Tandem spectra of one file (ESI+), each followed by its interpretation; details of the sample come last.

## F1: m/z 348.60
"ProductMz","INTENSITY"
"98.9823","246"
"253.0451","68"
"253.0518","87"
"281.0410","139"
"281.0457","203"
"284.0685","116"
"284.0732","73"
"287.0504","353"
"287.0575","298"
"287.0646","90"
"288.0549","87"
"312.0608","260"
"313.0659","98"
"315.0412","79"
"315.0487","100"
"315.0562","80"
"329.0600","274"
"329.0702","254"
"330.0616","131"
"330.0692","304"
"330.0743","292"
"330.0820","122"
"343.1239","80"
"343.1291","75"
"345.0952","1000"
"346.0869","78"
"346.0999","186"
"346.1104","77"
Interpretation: No annotation. Retention time: 11.8 min.

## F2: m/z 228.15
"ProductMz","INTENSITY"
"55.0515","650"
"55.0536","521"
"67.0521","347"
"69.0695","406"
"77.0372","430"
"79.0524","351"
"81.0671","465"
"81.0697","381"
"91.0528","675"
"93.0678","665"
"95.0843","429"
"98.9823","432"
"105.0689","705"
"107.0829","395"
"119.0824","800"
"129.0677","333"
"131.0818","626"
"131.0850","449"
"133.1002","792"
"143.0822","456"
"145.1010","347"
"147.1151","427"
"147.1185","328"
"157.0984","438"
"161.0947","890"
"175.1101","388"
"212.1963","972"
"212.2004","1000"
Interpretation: Small ions: 145.1010 C11H13+, 81.0697 C6H9+, 69.0695 C5H9+. Retention time: 11.8 min.

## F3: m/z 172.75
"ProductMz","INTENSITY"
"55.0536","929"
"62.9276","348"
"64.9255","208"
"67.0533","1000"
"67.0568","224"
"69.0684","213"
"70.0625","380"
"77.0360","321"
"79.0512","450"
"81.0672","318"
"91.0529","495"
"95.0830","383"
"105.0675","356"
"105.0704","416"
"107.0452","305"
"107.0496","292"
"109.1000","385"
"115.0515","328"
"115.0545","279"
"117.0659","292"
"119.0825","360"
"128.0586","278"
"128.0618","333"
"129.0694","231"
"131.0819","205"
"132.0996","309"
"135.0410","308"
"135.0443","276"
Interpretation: Unknown. Retention time: 11.8 min.

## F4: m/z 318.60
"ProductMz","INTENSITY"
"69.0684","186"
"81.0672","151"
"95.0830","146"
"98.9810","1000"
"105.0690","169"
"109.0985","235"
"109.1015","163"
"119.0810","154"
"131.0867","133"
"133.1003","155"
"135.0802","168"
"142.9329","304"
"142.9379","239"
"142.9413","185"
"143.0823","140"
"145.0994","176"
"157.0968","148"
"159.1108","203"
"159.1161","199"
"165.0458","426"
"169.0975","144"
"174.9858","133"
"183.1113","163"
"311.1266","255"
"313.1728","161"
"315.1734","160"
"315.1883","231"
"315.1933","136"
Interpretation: Small ions: 109.1015 C8H13+. Retention time: 11.8 min.

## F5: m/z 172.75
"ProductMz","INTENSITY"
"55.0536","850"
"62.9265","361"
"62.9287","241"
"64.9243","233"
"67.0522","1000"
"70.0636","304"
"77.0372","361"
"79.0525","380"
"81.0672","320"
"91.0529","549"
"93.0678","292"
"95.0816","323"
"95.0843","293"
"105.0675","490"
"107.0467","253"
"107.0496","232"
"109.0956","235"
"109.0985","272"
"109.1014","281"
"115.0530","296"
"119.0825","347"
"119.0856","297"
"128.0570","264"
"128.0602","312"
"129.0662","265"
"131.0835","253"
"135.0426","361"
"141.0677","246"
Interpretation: Not annotated. Retention time: 11.8 min.

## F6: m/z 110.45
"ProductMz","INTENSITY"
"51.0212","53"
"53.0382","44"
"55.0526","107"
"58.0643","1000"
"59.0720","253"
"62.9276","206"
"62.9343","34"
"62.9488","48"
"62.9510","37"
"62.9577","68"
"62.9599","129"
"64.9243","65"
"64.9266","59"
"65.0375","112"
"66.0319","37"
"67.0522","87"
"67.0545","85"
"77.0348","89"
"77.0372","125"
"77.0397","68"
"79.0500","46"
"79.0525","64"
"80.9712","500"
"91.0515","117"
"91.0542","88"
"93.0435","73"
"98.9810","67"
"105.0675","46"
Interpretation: No confident match or formula. Retention time: 11.8 min.

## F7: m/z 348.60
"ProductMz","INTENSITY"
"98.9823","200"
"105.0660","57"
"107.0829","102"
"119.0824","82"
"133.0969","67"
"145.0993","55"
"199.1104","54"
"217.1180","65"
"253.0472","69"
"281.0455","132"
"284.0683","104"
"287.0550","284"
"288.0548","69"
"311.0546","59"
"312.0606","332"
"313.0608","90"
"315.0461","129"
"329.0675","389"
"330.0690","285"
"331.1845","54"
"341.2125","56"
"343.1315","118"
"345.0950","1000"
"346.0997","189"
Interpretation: Small ions: 133.0969 C5H13N2O2+, 105.0660 C3H9N2O2+. Retention time: 11.8 min.

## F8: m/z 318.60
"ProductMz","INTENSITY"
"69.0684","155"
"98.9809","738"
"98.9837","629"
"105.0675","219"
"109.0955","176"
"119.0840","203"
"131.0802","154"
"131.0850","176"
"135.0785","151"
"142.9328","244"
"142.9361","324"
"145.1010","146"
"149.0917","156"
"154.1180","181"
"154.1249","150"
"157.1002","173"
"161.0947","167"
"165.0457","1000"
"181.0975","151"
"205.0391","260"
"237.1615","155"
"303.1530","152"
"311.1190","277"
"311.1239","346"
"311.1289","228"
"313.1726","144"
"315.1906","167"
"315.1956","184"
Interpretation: Unknown. Retention time: 11.8 min.

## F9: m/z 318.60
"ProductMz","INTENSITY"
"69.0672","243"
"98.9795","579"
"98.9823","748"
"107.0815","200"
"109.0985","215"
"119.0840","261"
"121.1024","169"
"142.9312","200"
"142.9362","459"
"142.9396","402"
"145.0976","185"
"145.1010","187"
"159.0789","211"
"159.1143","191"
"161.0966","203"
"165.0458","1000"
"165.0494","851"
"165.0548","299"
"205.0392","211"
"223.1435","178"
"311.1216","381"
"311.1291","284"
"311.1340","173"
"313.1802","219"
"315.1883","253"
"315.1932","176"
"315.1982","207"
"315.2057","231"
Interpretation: Small ions: 107.0815 C3H11N2O2+. Retention time: 11.8 min.

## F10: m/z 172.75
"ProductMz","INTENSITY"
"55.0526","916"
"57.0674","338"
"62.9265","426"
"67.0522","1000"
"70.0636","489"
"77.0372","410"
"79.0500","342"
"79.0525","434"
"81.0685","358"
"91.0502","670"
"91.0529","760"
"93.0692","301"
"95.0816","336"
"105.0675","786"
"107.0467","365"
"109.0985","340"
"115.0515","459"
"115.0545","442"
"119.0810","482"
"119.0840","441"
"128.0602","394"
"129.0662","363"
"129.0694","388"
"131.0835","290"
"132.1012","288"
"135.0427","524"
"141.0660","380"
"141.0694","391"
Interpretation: Unassigned. Retention time: 11.8 min.

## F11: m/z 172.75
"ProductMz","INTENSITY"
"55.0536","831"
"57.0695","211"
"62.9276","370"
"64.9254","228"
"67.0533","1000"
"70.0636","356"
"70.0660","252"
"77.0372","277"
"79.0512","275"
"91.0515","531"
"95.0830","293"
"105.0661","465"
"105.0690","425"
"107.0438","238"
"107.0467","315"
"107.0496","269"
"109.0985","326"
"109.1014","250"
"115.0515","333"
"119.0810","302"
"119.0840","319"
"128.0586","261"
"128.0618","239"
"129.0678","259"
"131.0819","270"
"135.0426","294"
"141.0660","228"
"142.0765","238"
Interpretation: Unassigned. Retention time: 11.8 min.

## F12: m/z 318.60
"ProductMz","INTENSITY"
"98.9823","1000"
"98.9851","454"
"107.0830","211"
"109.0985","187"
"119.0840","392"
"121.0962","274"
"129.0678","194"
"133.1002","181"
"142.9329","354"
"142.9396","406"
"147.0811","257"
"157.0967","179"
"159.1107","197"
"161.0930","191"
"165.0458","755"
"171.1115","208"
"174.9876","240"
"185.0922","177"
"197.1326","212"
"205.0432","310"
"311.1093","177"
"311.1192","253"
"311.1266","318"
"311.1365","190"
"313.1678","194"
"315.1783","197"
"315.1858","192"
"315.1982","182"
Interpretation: No confident match or formula. Retention time: 11.8 min.

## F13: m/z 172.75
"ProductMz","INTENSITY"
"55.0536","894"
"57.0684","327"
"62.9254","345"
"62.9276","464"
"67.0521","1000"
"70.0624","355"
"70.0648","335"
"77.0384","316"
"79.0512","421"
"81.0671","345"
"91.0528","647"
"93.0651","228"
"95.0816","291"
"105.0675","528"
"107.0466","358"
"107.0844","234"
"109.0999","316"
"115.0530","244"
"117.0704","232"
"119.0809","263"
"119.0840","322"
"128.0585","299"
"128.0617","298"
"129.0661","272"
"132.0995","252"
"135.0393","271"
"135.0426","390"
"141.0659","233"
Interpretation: Not annotated. Retention time: 11.8 min.

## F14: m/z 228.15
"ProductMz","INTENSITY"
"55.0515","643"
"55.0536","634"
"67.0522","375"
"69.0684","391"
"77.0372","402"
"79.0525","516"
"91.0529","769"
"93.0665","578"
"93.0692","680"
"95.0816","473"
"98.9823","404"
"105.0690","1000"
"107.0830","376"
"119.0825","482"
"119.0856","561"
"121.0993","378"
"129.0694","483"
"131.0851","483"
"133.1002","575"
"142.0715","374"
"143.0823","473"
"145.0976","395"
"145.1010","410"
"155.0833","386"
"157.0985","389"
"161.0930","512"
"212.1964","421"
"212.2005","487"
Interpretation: Small ions: 145.1010 C11H13+, 119.0856 C9H11+. Retention time: 11.8 min.

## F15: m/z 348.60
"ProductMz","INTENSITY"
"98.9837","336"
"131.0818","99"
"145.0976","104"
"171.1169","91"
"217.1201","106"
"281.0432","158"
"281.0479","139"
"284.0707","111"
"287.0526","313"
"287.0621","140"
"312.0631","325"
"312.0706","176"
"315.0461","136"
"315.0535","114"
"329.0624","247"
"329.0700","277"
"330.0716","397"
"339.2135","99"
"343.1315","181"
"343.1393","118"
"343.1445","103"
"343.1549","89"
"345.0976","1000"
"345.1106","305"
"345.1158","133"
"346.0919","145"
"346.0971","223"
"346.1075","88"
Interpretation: Small ions: 145.0976 C6H13N2O2+, 131.0818 C5H11N2O2+. Retention time: 11.8 min.

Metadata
Source given for the study: Water
Preparation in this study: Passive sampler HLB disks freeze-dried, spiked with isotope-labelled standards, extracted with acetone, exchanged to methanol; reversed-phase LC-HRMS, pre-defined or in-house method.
This injection: method: pre-defined method, reversed-phase LC-HRMS; material: river water passive sampler extract
Accession: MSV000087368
